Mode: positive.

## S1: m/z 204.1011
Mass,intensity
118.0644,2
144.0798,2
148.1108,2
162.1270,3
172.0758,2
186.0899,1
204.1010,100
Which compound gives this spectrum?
Ion C12H14NO2+, likely [M+H]+ of C12H13NO2; structure open. Estimated probability 0.71. Retention time: 0.6 min.
Peak formulas, by exact mass: 204.1010: precursor; 186.0899: C12H12NO+ loss of H2O; 172.0758: C11H10NO+ loss of CH4O; 148.1108: C10H14N+ loss of C2O2; 144.0798: C10H10N+ loss of C2H4O2; 118.0644: C8H8N+ loss of C4H6O2

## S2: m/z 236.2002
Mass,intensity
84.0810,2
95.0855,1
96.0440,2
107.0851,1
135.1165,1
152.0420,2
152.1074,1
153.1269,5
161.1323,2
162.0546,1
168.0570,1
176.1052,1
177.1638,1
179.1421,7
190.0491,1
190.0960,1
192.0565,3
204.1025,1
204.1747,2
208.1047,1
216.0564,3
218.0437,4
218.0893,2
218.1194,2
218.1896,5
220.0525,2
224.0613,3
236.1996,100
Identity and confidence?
Best ion formula, uncertain: C15H26NO+. This spectrum alone may not be enough to confirm it. Retention time: 5.5 min.

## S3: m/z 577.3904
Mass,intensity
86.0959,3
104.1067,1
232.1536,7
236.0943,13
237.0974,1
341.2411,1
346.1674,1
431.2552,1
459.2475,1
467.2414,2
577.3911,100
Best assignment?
Small ions: 104.1067 C5H14NO+, 86.0959 C5H12N+. Often a marker: 86.0959 (leucine or isoleucine immonium); isomers are possible. Retention time: 8.8 min.

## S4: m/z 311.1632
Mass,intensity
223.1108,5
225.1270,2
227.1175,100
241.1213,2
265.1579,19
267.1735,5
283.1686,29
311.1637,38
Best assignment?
Composition C20H23O3+; not identified further. Retention time: 9.4 min.

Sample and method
Source given for the study: environmental samples
Instrument: LTQ Orbitrap Elite
This injection: material: sea spray aerosol on filter
Title: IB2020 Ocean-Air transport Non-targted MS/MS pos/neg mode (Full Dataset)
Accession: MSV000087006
